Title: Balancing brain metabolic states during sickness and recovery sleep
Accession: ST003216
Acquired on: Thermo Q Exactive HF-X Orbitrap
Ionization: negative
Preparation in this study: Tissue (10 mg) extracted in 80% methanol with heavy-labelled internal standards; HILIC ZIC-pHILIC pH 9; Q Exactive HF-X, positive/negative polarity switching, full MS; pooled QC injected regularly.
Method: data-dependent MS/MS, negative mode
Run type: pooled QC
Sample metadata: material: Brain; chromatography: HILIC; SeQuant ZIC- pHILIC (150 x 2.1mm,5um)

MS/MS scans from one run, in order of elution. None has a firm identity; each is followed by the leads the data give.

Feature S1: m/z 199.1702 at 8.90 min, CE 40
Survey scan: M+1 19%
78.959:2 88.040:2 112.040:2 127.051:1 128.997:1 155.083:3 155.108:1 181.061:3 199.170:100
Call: Ion C12H23O2-, likely [M-H]- of C12H24O2; structure open.

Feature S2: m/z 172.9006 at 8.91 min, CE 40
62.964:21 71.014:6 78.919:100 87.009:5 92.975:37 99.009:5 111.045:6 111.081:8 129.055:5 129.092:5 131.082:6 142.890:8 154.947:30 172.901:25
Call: Formula: undetermined. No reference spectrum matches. The spectrum may be mixed.

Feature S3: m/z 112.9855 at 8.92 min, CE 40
68.996:100[CF3- (CO2 lost)] 80.963:14 85.029:8
Call: [M-H]- of C2HF3O2, probably Trifluoroacetic acid, O=C(O)C(F)(F)F. Likely class: Carboxylic acids and derivatives. The spectrum may be mixed.
Chance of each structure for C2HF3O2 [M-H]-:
Trifluoroacetic acid, O=C(O)C(F)(F)F: 81%
other: 19%

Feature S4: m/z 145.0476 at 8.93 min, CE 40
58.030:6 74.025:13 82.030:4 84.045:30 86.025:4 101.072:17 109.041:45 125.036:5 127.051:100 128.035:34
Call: Formula: undetermined. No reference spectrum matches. The spectrum may be mixed.

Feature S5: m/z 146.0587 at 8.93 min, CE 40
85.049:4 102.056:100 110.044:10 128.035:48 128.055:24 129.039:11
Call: Formula: undetermined. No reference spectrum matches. The spectrum may be mixed.

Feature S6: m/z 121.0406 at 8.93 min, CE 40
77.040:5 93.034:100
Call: Ion C6H5N2O-, likely [M-H]- of C6H6N2O; structure open. The spectrum may be mixed.

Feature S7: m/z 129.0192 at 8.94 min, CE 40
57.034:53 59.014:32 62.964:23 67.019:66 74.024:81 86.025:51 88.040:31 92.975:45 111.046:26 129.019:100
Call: Ion formula C5H5O4-; adduct and structure open. The spectrum may be mixed.

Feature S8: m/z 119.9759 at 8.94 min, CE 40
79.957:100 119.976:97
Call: Ion C2H2NO3S-, likely [M-H]- of C2H3NO3S; structure open.

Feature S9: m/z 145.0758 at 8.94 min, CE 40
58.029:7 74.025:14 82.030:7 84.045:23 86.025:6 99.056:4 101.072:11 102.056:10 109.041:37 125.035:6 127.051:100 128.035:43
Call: Formula: undetermined. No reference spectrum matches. The spectrum may be mixed.

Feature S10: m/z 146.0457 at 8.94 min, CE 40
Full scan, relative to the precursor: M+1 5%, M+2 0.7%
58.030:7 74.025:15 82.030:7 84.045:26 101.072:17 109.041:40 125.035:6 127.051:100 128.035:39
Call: Ion formula C5H8NO4-; adduct and structure open.

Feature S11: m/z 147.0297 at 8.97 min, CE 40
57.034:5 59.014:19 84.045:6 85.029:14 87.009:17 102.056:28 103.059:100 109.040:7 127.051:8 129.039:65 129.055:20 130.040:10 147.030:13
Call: Ion formula C5H7O5-; adduct and structure open. Some main peaks are unassigned, so the spectrum may be mixed. The spectrum may be mixed.

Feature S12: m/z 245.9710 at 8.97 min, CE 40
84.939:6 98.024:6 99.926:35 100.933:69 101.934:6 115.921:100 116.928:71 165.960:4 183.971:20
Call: Reads as inorganic or metal-containing ion.

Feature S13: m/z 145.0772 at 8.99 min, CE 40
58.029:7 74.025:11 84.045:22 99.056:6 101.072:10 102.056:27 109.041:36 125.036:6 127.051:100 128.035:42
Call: Formula: undetermined. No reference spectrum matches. The spectrum may be mixed.

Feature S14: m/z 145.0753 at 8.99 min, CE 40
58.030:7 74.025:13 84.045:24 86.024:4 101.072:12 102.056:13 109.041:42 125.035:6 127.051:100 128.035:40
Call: Formula: undetermined. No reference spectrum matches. The spectrum may be mixed.

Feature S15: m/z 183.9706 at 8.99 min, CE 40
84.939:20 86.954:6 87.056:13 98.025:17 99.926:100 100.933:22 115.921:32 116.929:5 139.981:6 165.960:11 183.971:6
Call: Reads as inorganic or metal-containing ion.

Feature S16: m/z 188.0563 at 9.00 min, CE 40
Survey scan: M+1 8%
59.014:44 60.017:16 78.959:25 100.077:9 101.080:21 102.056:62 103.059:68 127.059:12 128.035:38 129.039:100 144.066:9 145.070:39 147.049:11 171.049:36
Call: Ion formula C7H10NO5-; adduct and structure open. Some main peaks are unassigned, so the spectrum may be mixed.

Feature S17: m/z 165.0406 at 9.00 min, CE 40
59.014:6[C2H3O2-] 74.991:10 75.009:41[C2H3O3- (C3H6O3 lost)] 79.957:32 99.009:4[C4H3O3- (CH6O3 lost)] 121.029:40 129.019:8[C5H5O4- (2 H2O lost)] 149.009:100[C4H5O6- (CH4 lost)] 165.041:59[C5H9O6- precursor]
Call: Tentatively Xylonic acid, O=C(O)C(O)C(O)C(O)CO (C5H10O6, [M-H]-). Likely class: Organooxygen compounds.
Chance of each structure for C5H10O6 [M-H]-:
Xylonic acid, O=C(O)C(O)C(O)C(O)CO: 70%
other: 30%

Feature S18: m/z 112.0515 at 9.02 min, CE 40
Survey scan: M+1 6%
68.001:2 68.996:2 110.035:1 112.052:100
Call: Ion formula C4H6N3O-; adduct and structure open.

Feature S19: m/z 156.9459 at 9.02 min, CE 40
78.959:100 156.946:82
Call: Ion formula CH3O5P2-; adduct and structure open. This ion alone may not settle the call. The spectrum may be mixed.

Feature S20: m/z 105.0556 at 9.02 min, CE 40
58.082:10 59.014:100[C2H3O2- (C2H6O lost)] 59.996:75 61.029:30[C2H5O2- (C2H4O lost)] 75.009:12[C2H3O3- (C2H6 lost)] 78.959:30
Call: [M-H]- of C4H10O3; a weak lead is Diethylene glycol, OCCOCCO or something close to it. Likely class: Organooxygen compounds.
Chance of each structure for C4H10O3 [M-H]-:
Diethylene glycol, OCCOCCO: 49%
other: 51%

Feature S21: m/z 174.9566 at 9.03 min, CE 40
78.959:45[O3P- (CH5O3P lost)] 80.917:8 115.003:4 156.946:100[CH3O5P2- (H2O lost)] 174.957:24[CH5O6P2- precursor]
Call: [M-H]- of CH6O6P2; a weak lead is Medronic acid, O=P(O)(O)CP(=O)(O)O or something close to it. Likely class: Organic phosphonic acids and derivatives.
Chance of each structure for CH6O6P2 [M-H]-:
Medronic acid, O=P(O)(O)CP(=O)(O)O: 46%
[hydroxy(hydroxymethyl)phosphoryl]phosphonic acid, O=P(O)(O)P(=O)(O)CO: 5%
other: 49%

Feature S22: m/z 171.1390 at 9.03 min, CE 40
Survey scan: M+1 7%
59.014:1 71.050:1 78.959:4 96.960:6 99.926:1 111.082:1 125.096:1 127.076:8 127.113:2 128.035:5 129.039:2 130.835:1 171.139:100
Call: Ion C10H19O2-, likely [M-H]- of C10H20O2; structure open.

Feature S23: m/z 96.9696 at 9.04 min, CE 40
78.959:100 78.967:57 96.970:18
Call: Reads as inorganic or metal-containing ion.

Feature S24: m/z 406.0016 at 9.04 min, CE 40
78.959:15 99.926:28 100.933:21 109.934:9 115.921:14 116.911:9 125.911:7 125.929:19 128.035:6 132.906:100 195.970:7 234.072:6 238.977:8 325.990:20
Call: Reads as inorganic or metal-containing ion.

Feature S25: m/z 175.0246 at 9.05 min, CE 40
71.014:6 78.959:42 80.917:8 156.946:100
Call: Ion formula C6H7O6-; adduct and structure open. May be an in-source fragment. Some main peaks are unassigned, so the spectrum may be mixed. The spectrum may be mixed.

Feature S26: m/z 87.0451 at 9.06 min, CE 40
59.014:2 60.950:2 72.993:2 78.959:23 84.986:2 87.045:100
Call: Ion C4H7O2-, likely [M-H]- of C4H8O2; structure open.

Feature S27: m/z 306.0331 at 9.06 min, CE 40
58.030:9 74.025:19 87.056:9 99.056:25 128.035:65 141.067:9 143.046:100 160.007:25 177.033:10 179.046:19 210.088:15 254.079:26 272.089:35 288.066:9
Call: Formula: undetermined. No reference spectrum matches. The spectrum may be mixed.

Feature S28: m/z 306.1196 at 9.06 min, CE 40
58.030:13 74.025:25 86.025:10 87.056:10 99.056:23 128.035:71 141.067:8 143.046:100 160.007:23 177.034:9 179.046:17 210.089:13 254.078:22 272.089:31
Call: Formula: undetermined. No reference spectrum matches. The spectrum may be mixed.

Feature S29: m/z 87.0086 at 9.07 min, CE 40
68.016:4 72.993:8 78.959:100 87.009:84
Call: Best ion formula, uncertain: C3H3O3-. The spectrum may be mixed.
